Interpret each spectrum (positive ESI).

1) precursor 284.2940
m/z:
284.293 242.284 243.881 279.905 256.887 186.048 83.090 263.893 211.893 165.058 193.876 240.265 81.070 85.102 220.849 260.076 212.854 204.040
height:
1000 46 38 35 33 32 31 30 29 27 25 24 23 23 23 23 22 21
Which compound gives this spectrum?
Best ion formula, uncertain: C18H38NO+. Elutes at 681 s.

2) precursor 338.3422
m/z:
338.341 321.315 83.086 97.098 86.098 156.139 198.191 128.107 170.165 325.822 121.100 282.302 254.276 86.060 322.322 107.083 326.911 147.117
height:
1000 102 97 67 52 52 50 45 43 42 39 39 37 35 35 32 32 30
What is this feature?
Likely the lipid FA 22:1 amide (C22H43NO, [M+H]+). Elutes at 681 s.

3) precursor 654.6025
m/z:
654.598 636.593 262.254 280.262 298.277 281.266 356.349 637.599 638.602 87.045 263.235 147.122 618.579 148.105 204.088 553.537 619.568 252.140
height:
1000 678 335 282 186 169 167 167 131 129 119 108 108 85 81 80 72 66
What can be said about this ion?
Likely formula C40H79NO5 ([M+H]+, ion C40H80NO5+). Elutes at 681 s.
Assigned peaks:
  87.045 C4H7O2+
  204.088 C8H14NO5+
  262.254 C18H32N+
  280.262 C18H34NO+
  553.537 C39H69O+
  618.579 C40H76NO3+ (loss of 2 H2O)
  619.568 C40H75O4+ (loss of H2O + NH3)
  636.593 C40H78NO4+ (loss of H2O)
  654.598 C40H80NO5+ (precursor)

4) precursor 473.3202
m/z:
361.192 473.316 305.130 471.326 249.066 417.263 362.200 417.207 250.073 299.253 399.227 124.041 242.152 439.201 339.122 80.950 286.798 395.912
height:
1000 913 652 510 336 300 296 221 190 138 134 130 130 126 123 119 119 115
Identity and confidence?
Composition C29H46O3P+; not identified further. This scan alone may not settle the call. Elutes at 689 s.

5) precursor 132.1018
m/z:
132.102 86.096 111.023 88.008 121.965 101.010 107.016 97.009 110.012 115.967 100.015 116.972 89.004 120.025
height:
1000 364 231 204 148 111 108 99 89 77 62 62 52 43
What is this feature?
Likely formula C6H13NO2 ([M+H]+, ion C6H14NO2+). Elutes at 699 s.

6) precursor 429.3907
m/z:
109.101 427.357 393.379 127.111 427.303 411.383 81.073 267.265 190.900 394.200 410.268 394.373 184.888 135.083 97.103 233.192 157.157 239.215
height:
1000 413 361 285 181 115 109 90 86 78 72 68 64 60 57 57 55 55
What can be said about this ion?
Best ion formula, uncertain: C26H53O4+. This scan alone may not settle the call. Elutes at 682 s.
Assigned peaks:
  109.101 C8H13+
  127.111 C8H15O+
  411.383 C26H51O3+ (loss of H2O)

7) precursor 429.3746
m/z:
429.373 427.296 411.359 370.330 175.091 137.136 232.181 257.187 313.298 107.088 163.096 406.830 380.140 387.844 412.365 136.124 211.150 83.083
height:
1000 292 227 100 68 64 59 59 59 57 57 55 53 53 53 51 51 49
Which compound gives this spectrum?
Best ion formula, uncertain: C29H49O2+. Elutes at 696 s.

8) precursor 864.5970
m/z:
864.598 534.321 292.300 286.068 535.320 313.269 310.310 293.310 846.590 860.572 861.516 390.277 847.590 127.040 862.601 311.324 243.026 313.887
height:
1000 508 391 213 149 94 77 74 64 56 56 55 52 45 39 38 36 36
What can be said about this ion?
Precursor loses H2O to 846.590. Elutes at 705 s.

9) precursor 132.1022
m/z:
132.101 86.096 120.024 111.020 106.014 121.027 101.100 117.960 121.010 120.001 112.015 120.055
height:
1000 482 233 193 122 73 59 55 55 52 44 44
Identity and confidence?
Tentatively Leucine, CC(C)CC(N)C(=O)O or a related isomer (C6H13NO2, [M+H]+). Elutes at 698 s.

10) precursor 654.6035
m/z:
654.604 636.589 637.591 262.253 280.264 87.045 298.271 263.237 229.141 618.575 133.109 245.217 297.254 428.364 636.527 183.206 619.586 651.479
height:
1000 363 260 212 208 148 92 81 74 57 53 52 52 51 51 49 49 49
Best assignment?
Tentatively the lipid Cer 40:1;O4 (C40H79NO5, [M+H]+). Elutes at 687 s.

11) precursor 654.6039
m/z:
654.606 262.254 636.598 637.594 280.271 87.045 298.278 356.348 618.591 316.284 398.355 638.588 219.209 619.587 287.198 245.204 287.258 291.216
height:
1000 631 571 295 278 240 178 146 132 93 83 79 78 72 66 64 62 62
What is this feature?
Tentatively the lipid Cer 40:1;O4 (C40H79NO5, [M+H]+). Elutes at 683 s.

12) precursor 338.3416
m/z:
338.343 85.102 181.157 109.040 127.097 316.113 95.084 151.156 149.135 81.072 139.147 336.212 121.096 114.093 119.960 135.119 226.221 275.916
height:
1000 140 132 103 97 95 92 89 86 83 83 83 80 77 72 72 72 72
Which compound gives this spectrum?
Best ion formula, uncertain: C22H44NO+. Elutes at 677 s.

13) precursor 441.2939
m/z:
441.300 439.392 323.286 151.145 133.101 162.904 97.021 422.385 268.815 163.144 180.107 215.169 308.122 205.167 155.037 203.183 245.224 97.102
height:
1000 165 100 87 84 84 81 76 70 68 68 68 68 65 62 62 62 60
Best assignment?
By mass alone: 163.144 C7H19N2O2+, 133.101 C10H13+, 97.102 C7H13+. Elutes at 721 s.

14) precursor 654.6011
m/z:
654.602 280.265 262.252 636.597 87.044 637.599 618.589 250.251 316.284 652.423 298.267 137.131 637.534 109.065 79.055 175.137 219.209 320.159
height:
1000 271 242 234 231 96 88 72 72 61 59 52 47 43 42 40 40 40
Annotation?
Tentatively the lipid Cer 40:1;O4 (C40H79NO5, [M+H]+). Elutes at 685 s.
Assigned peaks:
  79.055 C6H7+
  87.044 C4H7O2+
  109.065 C7H9O+
  219.209 C16H27+
  250.251 C17H32N+
  262.252 C18H32N+
  280.265 C18H34NO+
  316.284 C18H38NO3+
  636.597 C40H78NO4+ (loss of H2O)
  654.602 C40H80NO5+ (precursor)

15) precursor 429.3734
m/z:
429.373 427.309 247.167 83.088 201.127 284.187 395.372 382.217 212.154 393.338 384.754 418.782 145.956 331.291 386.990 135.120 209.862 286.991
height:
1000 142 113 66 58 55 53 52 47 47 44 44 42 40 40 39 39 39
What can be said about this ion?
Best ion formula, uncertain: C29H49O2+. Elutes at 694 s.

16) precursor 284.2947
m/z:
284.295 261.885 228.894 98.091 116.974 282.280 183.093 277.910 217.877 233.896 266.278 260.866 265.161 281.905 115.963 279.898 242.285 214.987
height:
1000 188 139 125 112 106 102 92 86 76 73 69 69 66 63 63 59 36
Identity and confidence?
Composition C18H38NO+; not identified further. This scan alone may not settle the call. Elutes at 680 s.

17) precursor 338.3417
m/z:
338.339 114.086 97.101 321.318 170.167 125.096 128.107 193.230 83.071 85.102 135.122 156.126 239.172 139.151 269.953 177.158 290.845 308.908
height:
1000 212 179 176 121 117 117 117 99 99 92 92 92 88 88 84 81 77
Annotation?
Best ion formula, uncertain: C22H44NO+. Elutes at 682 s.

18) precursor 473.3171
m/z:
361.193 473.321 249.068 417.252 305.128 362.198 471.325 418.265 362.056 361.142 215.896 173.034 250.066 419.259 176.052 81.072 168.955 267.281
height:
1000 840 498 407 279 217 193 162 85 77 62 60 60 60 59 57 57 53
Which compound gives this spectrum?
Likely formula C29H45O3P ([M+H]+, ion C29H46O3P+). Class: Benzene and substituted derivatives. Elutes at 687 s.
Possible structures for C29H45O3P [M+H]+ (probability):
  CC(C)(C)c1ccc(OP(C)(=O)Oc2ccc(C(C)(C)C)cc2C(C)(C)C)c(C(C)(C)C)c1 (0.25)
  bis(2,4-ditert-butylphenyl) methyl phosphite, COP(Oc1ccc(C(C)(C)C)cc1C(C)(C)C)Oc1ccc(C(C)(C)C)cc1C(C)(C)C (0.14)
  Cc1cc(C(C)(C)C)c(OP(O)Oc2ccc(C(C)(C)C)cc2C(C)(C)C)c(C(C)(C)C)c1 (0.11)
  none of these (0.50)
Assigned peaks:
  249.068 C13H14O3P+
  305.128 C17H22O3P+
  361.193 C21H30O3P+
  417.252 C25H38O3P+ (loss of C4H8)
  473.321 C29H46O3P+ (precursor)

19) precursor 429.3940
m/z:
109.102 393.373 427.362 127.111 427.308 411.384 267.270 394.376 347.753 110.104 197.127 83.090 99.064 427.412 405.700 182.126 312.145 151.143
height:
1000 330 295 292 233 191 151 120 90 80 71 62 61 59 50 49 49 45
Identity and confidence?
Best ion formula, uncertain: C26H53O4+. This scan alone may not settle the call. Elutes at 683 s.
Assigned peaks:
  109.102 C8H13+
  127.111 C8H15O+
  267.270 C18H35O+
  393.373 C26H49O2+ (loss of 2 H2O)
  411.384 C26H51O3+ (loss of H2O)

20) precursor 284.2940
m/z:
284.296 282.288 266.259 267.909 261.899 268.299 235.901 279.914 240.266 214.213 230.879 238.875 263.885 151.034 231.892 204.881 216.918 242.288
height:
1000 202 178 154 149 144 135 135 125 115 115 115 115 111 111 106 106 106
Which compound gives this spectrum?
Best ion formula, uncertain: C18H38NO+. Much of the strong signal is not assigned to this ion. Elutes at 677 s.

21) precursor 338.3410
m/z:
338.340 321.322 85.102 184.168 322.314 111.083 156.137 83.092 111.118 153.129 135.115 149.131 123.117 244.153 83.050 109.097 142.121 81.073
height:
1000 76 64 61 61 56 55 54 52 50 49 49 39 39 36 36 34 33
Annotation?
Best ion formula, uncertain: C22H44NO+. Elutes at 679 s.

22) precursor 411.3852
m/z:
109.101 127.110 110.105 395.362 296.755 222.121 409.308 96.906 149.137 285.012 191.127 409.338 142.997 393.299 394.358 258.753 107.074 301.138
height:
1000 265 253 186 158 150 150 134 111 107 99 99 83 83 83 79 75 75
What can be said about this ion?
Best ion formula, uncertain: C26H51O3+. This scan alone may not settle the call. Much of the strong signal is not assigned to this ion. Elutes at 684 s.

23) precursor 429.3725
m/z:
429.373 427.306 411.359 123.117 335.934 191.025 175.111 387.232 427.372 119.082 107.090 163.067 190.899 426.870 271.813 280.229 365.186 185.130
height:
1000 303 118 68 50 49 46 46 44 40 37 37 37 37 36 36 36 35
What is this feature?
Best ion formula, uncertain: C29H49O2+. Elutes at 695 s.

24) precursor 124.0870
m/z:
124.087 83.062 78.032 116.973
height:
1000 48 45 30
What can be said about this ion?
Composition C6H10N3+; not identified further. This scan alone may not settle the call. Elutes at 692 s.

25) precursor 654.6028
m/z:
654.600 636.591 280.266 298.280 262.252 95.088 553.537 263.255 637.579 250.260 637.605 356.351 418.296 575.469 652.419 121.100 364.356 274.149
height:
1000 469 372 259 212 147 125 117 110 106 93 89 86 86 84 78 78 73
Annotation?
Tentatively the lipid Cer 40:1;O4 (C40H79NO5, [M+H]+). Elutes at 676 s.

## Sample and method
Species: Mus musculus
MS platform: Bruker impact HD (Q-TOF)
Sample metadata: material: cecum; time: embryonic day 17.5
Study: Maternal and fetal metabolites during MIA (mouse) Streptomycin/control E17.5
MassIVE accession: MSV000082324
